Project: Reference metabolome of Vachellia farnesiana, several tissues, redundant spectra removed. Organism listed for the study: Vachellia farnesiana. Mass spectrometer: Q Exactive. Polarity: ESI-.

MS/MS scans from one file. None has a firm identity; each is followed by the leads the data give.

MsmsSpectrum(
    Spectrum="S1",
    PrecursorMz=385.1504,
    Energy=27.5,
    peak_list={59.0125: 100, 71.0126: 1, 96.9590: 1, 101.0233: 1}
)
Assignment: Ion formula probably C18H25O9-.

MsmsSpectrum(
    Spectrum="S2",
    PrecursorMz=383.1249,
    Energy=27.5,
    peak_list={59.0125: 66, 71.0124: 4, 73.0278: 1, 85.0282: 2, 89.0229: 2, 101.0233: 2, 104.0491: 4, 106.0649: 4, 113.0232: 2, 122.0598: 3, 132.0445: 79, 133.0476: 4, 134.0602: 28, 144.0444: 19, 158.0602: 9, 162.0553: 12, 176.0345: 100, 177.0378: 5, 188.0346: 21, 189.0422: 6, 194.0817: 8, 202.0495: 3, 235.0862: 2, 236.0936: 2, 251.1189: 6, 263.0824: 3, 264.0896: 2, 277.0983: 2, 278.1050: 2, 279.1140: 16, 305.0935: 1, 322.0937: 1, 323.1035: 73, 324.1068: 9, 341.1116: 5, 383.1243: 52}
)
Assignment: Ion formula probably C20H19N2O6-.
Peak formulas, by exact mass: 162.0553: C9H8NO2-; 176.0345: C9H6NO3-; 188.0346: C10H6NO3-; 194.0817: C10H12NO3-; 251.1189: C16H15N2O-; 279.1140: C17H15N2O2-; 323.1035: C18H15N2O4-; 383.1243: C20H19N2O6- precursor

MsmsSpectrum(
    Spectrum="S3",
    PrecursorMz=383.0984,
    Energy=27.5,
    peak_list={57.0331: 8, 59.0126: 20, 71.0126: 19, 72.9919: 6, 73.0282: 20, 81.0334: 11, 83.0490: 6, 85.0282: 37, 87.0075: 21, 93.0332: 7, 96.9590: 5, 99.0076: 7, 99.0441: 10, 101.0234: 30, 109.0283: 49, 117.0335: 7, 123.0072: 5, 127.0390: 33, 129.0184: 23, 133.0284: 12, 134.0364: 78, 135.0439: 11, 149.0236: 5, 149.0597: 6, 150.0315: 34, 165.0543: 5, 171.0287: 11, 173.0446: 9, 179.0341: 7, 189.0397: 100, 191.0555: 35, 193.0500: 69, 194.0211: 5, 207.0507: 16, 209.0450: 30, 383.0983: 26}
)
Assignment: The ion is C17H19O10-.

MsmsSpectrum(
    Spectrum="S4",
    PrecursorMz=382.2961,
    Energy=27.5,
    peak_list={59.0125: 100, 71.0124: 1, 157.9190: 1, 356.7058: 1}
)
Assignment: Likely formula C22H41NO4 ([M-H]-, ion C22H40NO4-).

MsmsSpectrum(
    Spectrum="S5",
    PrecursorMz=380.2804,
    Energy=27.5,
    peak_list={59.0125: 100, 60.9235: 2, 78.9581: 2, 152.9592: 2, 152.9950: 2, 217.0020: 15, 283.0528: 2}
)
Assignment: Ion formula probably C22H38NO4-.

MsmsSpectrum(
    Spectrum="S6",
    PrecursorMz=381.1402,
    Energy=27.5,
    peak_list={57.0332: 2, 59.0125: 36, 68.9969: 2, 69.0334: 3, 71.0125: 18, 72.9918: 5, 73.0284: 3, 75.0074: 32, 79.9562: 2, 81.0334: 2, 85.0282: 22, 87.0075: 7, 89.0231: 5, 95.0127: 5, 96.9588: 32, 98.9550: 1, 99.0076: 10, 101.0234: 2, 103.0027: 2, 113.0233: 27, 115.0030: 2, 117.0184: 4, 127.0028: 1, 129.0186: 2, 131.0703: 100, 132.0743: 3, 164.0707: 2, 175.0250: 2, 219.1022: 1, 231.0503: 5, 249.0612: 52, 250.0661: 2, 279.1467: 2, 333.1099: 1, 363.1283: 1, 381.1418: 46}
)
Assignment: Ranked ion formulas (unconfirmed): C16H21N4O7- (85% of fragment height).

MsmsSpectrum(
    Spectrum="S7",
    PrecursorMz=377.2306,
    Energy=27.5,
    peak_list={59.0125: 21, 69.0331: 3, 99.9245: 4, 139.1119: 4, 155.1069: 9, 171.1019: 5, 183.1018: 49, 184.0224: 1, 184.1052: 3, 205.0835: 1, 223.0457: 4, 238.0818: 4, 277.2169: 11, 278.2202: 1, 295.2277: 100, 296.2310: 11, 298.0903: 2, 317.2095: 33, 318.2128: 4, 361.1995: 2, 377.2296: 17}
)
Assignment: Precursor loses C2H4O2 to 317.2095.

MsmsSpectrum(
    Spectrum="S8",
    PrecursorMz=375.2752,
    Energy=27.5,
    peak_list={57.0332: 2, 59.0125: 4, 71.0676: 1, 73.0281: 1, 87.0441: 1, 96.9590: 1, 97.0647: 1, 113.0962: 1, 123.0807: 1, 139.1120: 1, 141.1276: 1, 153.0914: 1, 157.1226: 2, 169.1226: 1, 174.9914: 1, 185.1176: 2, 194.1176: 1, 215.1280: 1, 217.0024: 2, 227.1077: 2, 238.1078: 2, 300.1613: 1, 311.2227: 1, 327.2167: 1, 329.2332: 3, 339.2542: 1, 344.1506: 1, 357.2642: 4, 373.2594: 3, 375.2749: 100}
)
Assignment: Precursor loses H2O to 357.2642, 2 H2O to 339.2542, C2H6O to 329.2332.

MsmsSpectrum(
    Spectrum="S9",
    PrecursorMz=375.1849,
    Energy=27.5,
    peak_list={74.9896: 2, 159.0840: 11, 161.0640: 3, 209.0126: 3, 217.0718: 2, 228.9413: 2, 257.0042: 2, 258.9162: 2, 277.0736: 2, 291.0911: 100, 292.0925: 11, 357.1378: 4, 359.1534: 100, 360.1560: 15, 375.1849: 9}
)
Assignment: Ranked ion formulas (unconfirmed): C18H31O6S- (56% of fragment height).

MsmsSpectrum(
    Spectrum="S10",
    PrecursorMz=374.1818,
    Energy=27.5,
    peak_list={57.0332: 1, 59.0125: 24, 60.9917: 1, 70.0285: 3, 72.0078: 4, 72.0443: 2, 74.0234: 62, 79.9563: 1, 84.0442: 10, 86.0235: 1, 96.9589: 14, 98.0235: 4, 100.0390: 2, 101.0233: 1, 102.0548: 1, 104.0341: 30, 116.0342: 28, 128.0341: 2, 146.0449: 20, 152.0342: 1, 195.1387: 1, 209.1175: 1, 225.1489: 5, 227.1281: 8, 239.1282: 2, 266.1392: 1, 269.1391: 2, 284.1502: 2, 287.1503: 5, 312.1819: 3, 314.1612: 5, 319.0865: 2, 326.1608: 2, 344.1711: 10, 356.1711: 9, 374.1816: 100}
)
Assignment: Precursor loses H2O to 356.1711, CH2O to 344.1711.

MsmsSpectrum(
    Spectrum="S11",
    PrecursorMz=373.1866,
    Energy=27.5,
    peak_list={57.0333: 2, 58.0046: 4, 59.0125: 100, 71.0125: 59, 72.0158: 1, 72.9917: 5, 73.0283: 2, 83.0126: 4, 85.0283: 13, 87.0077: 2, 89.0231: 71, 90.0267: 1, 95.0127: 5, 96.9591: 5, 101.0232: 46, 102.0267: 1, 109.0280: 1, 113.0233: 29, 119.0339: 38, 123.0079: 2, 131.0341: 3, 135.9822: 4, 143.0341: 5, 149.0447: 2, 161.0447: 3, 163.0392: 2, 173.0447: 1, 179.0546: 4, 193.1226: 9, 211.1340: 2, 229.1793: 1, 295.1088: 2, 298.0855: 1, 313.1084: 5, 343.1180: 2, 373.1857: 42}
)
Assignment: Ion formula probably C18H29O8-. This spectrum alone may not be enough to confirm it.

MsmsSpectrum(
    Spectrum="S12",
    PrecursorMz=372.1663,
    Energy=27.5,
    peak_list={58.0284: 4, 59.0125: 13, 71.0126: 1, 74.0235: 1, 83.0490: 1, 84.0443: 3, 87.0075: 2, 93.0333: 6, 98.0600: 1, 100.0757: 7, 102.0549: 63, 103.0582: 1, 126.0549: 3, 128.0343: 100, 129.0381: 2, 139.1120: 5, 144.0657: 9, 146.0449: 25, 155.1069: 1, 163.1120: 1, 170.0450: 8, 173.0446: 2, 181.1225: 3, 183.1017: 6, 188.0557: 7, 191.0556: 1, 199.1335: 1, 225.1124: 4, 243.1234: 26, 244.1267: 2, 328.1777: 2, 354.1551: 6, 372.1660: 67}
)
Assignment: Ion formula probably C17H26NO8-.

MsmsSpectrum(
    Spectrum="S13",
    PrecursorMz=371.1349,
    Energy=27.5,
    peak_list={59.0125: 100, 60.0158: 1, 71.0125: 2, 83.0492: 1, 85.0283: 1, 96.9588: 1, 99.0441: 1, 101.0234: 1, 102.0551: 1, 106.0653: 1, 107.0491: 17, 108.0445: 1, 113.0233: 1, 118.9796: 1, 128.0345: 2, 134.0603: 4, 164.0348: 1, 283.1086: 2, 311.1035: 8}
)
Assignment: Ion formula probably C17H23O9-.

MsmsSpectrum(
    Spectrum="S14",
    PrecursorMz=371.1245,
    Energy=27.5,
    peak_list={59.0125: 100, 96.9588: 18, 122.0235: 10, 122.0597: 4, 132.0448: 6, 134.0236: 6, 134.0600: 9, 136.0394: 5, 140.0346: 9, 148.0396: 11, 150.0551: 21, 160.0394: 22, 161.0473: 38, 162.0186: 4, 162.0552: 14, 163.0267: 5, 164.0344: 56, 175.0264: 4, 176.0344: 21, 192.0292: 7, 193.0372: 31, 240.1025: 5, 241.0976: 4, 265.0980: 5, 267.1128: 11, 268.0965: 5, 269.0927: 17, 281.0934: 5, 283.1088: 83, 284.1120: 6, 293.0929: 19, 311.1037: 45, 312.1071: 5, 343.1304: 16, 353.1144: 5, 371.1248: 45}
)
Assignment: Ion formula probably C19H19N2O6-.

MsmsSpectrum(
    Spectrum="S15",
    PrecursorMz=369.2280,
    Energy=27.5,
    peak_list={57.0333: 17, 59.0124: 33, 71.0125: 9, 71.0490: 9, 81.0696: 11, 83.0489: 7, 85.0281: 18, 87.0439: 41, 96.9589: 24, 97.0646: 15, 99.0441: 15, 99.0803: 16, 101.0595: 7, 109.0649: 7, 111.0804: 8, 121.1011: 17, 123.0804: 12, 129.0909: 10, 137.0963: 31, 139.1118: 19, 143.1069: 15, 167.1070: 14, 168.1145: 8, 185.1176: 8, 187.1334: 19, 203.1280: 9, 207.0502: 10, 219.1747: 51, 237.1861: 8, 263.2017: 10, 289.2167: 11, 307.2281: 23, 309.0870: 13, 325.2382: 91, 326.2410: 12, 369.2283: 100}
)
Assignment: Likely formula C20H34O6 ([M-H]-, ion C20H33O6-).

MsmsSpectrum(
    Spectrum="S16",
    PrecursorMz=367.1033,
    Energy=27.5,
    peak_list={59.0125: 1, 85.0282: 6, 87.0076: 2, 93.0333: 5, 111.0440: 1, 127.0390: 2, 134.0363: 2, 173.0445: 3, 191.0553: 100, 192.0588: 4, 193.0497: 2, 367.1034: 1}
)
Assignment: Ion formula probably C17H19O9-. This spectrum alone may not be enough to confirm it.
Candidates for C17H20O9 [M-H]-, with the chance of each: 3-O-Feruloylquinic acid, COc1cc(C=CC(=O)OC2CC(O)(C(=O)O)CC(O)C2O)ccc1O, p=0.20; 4-Feruloylquinic acid, COc1cc(C=CC(=O)OC2C(O)CC(O)(C(=O)O)CC2O)ccc1O, p=0.13; COc1ccc(C=CC(=O)OC2C(O)CC(O)(C(=O)O)CC2O)cc1O, p=0.07; COc1ccc(C=CC(=O)OC2CC(O)(C(=O)O)CC(O)C2O)cc1O, p=0.05; Methyl chlorogenate, COC(=O)C1(O)CC(O)C(O)C(OC(=O)C=Cc2ccc(O)c(O)c2)C1, p=0.04; something else, p=0.51
Peak formulas, by exact mass: 191.0553: C7H11O6-; 367.1034: C17H19O9- precursor
